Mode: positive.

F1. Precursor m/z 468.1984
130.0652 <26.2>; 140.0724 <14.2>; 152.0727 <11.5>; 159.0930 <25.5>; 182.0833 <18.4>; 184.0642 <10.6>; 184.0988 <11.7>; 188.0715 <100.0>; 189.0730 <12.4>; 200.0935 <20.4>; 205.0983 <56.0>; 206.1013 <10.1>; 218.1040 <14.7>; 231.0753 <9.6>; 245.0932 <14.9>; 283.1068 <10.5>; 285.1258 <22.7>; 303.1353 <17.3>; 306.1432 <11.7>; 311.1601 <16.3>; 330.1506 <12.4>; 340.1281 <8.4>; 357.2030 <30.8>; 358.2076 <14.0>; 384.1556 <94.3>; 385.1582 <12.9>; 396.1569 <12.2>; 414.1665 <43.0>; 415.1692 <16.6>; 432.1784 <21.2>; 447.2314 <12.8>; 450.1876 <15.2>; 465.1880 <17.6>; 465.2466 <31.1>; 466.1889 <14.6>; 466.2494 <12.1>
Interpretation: Likely formula C21H29N3O9 ([M+H]+, ion C21H30N3O9+). Confidence 0.89. Retention time: 1.8 min.
Possible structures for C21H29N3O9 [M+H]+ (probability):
- CC(O)C(NCC(=O)C(O)C(O)C(O)CO)C(=O)NC(Cc1c[nH]c2ccccc12)C(=O)O (in silico) (12%)
- CC(O)C(NCC1(O)OC(CO)C(O)C1O)C(=O)NC(Cc1c[nH]c2ccccc12)C(=O)O (in silico) (5%)
- not listed (83%)

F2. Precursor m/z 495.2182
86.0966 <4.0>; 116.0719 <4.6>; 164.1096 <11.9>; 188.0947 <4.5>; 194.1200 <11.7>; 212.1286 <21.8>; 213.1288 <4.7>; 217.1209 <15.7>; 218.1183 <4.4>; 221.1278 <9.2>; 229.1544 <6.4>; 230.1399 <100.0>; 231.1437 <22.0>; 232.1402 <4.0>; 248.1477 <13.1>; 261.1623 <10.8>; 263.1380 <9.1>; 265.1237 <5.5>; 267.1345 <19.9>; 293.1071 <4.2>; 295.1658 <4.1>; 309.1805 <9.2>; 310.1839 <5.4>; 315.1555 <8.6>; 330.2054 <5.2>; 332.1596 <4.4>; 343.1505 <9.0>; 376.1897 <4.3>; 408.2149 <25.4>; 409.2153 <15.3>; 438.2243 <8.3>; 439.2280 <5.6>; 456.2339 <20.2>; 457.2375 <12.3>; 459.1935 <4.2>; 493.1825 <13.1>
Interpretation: Best ion formula, uncertain: C20H35N2O12+. A better scan would help confirm this. Retention time: 1.3 min.

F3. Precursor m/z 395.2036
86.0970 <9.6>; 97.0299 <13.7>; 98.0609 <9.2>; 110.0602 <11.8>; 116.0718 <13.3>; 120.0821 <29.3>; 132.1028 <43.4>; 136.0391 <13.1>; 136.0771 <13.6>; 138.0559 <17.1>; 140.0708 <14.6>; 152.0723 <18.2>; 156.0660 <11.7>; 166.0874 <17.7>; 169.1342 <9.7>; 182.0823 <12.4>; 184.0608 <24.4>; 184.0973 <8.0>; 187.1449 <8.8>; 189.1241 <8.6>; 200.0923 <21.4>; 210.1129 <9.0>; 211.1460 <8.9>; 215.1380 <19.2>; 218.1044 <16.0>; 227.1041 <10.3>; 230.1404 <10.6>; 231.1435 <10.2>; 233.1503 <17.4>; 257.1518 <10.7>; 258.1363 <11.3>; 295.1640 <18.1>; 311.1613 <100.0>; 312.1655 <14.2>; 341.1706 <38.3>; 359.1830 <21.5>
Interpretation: Likely formula C16H30N2O9 ([M+H]+, ion C16H31N2O9+). Class: Carboxylic acids and derivatives. Confidence 0.85. Retention time: 0.6 min.

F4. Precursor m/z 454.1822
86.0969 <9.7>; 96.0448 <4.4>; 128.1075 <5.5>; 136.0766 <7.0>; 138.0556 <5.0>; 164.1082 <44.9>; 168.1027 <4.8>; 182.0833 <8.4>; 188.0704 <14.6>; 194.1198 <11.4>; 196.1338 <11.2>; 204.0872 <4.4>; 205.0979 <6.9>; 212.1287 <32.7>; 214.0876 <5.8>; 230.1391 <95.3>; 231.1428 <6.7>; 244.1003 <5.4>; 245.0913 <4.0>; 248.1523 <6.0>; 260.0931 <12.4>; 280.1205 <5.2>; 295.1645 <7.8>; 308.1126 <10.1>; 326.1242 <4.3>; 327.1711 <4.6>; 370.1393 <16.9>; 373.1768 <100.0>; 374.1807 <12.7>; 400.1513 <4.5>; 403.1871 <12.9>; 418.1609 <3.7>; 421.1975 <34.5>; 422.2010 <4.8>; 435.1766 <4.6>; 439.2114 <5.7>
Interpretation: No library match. No formula scored well. Fragments with one fitting formula: 164.1082 C10H14NO+, 136.0766 C8H10NO+, 86.0969 C5H12N+. Retention time: 1.2 min.

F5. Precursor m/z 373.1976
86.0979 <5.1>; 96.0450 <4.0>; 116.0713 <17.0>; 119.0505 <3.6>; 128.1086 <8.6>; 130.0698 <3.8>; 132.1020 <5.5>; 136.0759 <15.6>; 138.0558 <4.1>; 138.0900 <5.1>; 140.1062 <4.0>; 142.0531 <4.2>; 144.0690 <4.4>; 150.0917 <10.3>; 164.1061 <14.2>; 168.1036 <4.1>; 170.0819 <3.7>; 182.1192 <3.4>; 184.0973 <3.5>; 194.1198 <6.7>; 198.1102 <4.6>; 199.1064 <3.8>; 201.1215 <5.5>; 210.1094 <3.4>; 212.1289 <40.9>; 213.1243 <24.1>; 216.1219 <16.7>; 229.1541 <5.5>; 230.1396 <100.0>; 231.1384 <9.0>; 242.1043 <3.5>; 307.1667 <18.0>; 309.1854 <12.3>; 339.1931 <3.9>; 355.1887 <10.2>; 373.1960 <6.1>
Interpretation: Likely formula C17H28N2O7 ([M+H]+, ion C17H29N2O7+). Class: Carboxylic acids and derivatives. Confidence 0.86. Retention time: 1.0 min.

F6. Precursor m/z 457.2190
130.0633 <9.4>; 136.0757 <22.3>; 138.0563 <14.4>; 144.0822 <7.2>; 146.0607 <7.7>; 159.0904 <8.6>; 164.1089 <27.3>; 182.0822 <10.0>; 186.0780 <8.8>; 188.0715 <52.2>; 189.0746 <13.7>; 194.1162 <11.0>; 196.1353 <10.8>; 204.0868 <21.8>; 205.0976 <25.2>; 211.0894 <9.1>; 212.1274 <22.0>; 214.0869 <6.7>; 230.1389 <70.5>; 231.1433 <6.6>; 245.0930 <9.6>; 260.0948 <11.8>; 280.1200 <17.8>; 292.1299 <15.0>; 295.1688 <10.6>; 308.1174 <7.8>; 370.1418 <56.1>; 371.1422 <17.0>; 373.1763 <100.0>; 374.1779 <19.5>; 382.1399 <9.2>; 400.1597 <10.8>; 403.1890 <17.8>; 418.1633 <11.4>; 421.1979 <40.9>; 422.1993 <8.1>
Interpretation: Likely formula C21H32N2O9 ([M+H]+, ion C21H33N2O9+). Class: Carboxylic acids and derivatives. A better scan would help confirm this. Confidence 0.91. Retention time: 1.3 min.

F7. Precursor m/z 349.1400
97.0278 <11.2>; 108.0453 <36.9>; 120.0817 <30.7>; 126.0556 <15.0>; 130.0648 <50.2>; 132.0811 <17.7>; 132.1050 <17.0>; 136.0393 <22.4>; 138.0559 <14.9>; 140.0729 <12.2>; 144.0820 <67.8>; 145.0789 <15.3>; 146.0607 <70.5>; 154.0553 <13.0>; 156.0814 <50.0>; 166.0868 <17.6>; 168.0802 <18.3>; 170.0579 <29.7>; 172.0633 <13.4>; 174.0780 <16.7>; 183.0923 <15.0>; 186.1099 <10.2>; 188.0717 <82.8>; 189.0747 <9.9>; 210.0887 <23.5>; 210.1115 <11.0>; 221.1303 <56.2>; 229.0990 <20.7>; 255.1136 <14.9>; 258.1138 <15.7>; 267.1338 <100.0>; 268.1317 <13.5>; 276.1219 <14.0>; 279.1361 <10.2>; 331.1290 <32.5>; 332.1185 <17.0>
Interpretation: Best ion formula, uncertain: C17H21N2O6+. This ion alone may not settle the call. Confidence 0.89. Retention time: 0.8 min.

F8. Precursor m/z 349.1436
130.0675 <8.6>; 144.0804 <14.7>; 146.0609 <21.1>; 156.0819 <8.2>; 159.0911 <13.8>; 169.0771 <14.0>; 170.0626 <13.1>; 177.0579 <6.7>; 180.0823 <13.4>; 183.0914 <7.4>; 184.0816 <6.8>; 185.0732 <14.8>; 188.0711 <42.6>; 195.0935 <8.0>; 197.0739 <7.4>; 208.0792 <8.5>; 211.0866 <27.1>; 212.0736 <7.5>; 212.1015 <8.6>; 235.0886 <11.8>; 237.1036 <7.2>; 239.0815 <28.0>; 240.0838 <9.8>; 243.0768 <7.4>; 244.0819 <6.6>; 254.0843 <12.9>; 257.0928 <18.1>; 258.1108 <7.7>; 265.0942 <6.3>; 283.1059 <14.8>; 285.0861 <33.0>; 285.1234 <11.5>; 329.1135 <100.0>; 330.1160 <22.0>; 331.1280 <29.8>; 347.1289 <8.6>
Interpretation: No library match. No formula scored well. Fragments with one fitting formula: 156.0819 C11H10N+. Retention time: 1.9 min.

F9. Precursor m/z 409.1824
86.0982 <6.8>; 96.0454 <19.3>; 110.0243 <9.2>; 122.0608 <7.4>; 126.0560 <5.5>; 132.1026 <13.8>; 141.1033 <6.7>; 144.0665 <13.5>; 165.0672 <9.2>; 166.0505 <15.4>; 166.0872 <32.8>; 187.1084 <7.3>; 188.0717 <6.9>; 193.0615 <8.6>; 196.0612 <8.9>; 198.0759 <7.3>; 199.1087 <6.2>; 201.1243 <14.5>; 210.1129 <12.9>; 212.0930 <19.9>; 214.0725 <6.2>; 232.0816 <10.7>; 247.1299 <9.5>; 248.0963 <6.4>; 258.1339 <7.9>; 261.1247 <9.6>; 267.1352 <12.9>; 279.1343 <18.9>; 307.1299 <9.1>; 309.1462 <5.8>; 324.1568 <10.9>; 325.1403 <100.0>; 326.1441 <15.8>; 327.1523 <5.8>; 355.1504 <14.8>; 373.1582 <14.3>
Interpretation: Best ion formula, uncertain: C16H29N2O10+. Confidence 0.52. Retention time: 0.8 min.
Possible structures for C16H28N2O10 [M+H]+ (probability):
- CC(C)CC(NC(=O)C(CC(=O)O)NCC(=O)C(O)C(O)C(O)CO)C(=O)O (in silico) (6%)
- N-(1-deoxyfructos-1-yl)-isoleucyl-aspartate, CCC(C)C(NCC1(O)OCC(O)C(O)C1O)C(=O)NC(CC(=O)O)C(=O)O (4%)
- not listed (90%)

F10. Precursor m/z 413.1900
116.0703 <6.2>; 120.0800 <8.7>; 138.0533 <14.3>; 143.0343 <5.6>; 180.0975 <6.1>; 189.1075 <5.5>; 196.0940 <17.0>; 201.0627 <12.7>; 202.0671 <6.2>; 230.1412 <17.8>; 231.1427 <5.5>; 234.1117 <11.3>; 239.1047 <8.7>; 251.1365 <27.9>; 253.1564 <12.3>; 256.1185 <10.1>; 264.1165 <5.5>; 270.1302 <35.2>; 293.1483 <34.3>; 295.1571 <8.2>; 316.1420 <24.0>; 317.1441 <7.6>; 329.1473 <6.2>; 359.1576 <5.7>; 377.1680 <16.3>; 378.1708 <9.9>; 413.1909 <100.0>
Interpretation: Likely formula C17H30N2O8 ([M+Na]+, ion C17H30N2NaO8+). Class: Carboxylic acids and derivatives. Confidence 0.92. Retention time: 1.2 min.

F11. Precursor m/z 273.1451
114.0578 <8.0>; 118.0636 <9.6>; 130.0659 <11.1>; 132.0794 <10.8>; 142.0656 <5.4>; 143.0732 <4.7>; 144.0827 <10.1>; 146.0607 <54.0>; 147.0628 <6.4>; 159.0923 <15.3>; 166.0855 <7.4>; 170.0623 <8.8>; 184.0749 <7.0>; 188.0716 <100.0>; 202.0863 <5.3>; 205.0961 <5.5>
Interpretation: Best ion formula, uncertain: C12H21N2O5+. This ion alone may not settle the call. Confidence 0.70. Retention time: 1.7 min.

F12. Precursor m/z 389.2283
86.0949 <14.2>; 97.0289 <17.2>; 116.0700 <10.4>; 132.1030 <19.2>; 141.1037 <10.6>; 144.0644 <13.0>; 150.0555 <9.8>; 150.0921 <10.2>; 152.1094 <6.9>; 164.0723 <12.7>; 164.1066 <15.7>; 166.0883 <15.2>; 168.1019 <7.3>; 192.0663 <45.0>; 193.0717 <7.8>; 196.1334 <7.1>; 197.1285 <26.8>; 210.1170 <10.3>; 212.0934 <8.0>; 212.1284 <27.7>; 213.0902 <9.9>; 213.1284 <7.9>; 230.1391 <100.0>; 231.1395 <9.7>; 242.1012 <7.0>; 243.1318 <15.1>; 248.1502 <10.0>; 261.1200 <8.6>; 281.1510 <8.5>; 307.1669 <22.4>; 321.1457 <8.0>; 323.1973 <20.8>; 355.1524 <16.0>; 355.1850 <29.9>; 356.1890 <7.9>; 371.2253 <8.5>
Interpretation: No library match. No formula scored well. Fragments with one fitting formula: 141.1037 C7H13N2O+, 132.1030 C6H14NO2+. Retention time: 1.9 min.

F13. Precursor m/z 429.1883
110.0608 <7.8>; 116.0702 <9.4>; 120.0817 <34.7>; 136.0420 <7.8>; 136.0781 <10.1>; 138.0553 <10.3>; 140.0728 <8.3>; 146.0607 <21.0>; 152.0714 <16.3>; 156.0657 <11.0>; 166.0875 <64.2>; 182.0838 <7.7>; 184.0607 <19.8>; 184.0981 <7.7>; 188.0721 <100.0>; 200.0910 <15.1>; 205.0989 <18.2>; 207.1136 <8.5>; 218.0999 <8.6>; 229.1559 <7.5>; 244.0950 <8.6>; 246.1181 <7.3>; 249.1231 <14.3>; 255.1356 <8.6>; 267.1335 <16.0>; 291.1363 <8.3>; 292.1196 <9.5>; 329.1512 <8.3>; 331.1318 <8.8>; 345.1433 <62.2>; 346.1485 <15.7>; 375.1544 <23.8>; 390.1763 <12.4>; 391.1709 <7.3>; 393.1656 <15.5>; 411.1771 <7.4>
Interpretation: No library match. Candidate ion formulas, none certain: C19H29N2O9+ 0.67. If right, neutral C19H28N2O9, [M+H]+. Fragments with one fitting formula: 120.0817 C8H10N+, 116.0702 C5H10NO2+, 110.0608 C6H8NO+. Commonly read as 120.0817 (phenylalanine immonium), though other structures fit. Retention time: 1.0 min.

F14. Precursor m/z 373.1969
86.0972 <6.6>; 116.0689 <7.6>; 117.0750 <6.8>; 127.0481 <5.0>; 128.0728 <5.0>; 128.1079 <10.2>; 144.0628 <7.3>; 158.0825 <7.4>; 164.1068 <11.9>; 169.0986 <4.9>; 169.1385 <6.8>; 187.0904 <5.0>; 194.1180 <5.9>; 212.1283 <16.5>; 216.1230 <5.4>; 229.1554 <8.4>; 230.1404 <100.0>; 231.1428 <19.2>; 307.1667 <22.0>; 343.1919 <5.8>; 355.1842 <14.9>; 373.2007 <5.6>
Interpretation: Best ion formula, uncertain: C17H29N2O7+. This ion alone may not settle the call. Confidence 0.79. Retention time: 1.5 min.

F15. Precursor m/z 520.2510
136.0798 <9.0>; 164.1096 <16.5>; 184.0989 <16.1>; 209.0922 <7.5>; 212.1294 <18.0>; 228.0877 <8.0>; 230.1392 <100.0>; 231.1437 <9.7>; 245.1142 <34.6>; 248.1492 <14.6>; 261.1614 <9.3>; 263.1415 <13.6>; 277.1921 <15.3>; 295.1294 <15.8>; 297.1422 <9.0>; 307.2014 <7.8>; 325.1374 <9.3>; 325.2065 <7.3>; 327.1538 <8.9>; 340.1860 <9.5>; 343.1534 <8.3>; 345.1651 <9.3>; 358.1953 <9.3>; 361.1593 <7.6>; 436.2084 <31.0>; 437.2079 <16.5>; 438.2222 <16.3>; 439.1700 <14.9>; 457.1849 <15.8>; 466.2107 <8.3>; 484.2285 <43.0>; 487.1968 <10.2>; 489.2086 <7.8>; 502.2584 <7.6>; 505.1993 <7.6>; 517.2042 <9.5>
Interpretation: Best ion formula, uncertain: C22H38N3O11+. A better scan would help confirm this. Confidence 0.74. Retention time: 1.3 min.

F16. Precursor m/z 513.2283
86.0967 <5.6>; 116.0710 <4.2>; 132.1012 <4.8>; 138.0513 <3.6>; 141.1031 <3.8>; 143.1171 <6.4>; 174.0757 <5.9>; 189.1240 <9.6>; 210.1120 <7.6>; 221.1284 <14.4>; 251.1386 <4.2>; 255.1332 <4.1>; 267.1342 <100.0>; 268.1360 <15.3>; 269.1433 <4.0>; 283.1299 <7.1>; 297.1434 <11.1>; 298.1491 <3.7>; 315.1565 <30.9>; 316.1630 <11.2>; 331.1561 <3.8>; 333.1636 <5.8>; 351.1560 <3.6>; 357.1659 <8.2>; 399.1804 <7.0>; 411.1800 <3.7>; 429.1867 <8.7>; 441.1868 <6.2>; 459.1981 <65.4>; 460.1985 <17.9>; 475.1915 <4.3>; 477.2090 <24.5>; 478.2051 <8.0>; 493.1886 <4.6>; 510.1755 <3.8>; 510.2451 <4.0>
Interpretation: Likely formula C20H36N2O13 ([M+H]+, ion C20H37N2O13+). Confidence 0.76. Retention time: 1.1 min.

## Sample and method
Source given for the study: food metagenome
Instrument: maXis
Method: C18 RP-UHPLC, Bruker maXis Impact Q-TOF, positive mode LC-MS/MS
Extract: ethanol
Material: food and beverage
Title: Global Foodomics dataset 3500
